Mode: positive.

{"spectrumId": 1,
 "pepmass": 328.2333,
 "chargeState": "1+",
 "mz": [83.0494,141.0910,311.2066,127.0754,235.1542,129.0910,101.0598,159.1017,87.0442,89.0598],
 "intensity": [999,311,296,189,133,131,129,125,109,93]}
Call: [M+NH4]+ of C14H30O7; a weak lead is CC(O)COCC(CO)(COCC(C)O)COCC(C)O or something close to it. Eluted at 3.9 min.
Annotated peaks: 311.2066 C14H31O7+ (loss of NH3); 235.1542 C11H23O5+ (loss of C3H11NO2); 159.1017 C8H15O3+; 141.0910 C8H13O2+; 129.0910 C7H13O2+; 127.0754 C7H11O2+; 101.0598 C5H9O2+; 89.0598 C4H9O2+; 87.0442 C4H7O2+; 83.0494 C5H7O+
Possible structures for C14H30O7 [M+NH4]+ (probability): CC(O)COCC(CO)(COCC(C)O)COCC(C)O (0.27); OCCCOCC(CO)(COCCCO)COCCCO (0.04); not listed (0.69)

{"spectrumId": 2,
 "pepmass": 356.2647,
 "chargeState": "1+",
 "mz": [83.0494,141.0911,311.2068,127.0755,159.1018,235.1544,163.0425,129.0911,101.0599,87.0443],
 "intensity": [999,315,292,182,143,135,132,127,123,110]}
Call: Ion C16H38NO7+, likely [M+NH4]+ of C16H34O7; structure open. Eluted at 3.9 min.
Annotated peaks: 311.2068 C14H31O7+ (loss of C2H7N); 159.1018 C8H15O3+; 141.0911 C8H13O2+; 129.0911 C7H13O2+; 127.0755 C7H11O2+; 101.0599 C5H9O2+; 87.0443 C4H7O2+; 83.0494 C5H7O+

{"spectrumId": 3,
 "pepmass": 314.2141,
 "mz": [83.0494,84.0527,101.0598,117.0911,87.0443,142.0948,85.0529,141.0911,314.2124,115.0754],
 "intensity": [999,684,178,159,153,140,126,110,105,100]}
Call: Small ions: 141.0911 C8H13O2+, 117.0911 C6H13O2+, 115.0754 C6H11O2+, 101.0598 C5H9O2+, 87.0443 C4H7O2+, 83.0494 C5H7O+. Eluted at 3.9 min.

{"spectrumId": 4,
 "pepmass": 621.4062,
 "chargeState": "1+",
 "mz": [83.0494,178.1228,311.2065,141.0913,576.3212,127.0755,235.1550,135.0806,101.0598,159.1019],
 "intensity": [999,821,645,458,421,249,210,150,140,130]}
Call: Ion C28H61O14+, likely [2M+H]+ of C14H30O7; structure open. Another ion of the same compound would help confirm this. Eluted at 4.0 min.
Annotated peaks: 311.2065 C14H31O7+; 235.1550 C11H23O5+; 159.1019 C8H15O3+; 141.0913 C8H13O2+; 135.0806 C9H11O+; 127.0755 C7H11O2+; 101.0598 C5H9O2+; 83.0494 C5H7O+

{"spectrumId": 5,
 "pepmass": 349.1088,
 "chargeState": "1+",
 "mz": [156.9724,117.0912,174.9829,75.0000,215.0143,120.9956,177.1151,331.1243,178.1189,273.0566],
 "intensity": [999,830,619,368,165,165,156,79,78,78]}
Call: Reads as calcium adduct ion (CaC14H26O5Cl+). Eluted at 4.0 min.

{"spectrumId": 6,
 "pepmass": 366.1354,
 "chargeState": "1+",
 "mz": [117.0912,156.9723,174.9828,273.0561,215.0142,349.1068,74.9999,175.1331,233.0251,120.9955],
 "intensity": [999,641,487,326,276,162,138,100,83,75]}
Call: Reads as calcium adduct ion (CaC14H29NO5Cl+). Eluted at 4.0 min.

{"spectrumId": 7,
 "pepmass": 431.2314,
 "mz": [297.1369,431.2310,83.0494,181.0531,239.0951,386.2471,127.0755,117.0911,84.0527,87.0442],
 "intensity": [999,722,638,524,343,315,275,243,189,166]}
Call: Tentative formulas, best first: C18H39O9S+ 0.14. Small ions: 127.0755 C7H11O2+, 117.0911 C6H13O2+, 87.0442 C4H7O2+, 83.0494 C5H7O+. Eluted at 4.0 min.

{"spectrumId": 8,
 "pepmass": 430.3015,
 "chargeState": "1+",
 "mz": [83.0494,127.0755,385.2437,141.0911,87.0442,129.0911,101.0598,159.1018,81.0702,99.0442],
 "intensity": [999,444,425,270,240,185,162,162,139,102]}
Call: Ion formula probably C19H44NO9+. Eluted at 4.0 min.
Annotated peaks: 385.2437 C17H37O9+ (loss of C2H7N); 159.1018 C8H15O3+; 141.0911 C8H13O2+; 129.0911 C7H13O2+; 127.0755 C7H11O2+; 101.0598 C5H9O2+; 99.0442 C5H7O2+; 87.0442 C4H7O2+; 83.0494 C5H7O+; 81.0702 C6H9+

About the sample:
Source given for the study: environmental samples
MS platform: Q Exactive
Preparation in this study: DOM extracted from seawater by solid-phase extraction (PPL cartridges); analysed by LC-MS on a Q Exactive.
Setting: coral reef
Method: Q Exactive LC-MS
Material: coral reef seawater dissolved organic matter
Extract: solid-phase extraction (PPL)
Study: DOM - Curacao Coral Reef
MassIVE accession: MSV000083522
